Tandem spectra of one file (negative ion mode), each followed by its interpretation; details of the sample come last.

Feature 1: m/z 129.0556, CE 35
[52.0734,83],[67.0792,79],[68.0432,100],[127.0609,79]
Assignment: Tentative composition C6H9O3-. This scan alone may not settle the call. Much of the strong signal is not assigned to this ion. It comes off at 947 s.

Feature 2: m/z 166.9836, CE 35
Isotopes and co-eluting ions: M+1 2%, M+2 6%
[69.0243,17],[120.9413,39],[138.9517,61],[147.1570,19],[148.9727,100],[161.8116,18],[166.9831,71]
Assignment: Reads as inorganic or metal-containing ion. This scan alone may not settle the call. (p = 0.78). It comes off at 947 s.

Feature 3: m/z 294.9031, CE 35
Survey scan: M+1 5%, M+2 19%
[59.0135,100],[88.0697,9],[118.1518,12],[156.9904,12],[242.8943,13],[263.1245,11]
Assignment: Reads as salt cluster ion (C4H6O8ClK2-). (p = 0.95). It comes off at 947 s.

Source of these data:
Organism or sample type: Vibrio cholerae
MS platform: Thermo Fusion Orbitrap
Method: hilic neg
Strain: N16961 background
Material: bacterial cells
Sample: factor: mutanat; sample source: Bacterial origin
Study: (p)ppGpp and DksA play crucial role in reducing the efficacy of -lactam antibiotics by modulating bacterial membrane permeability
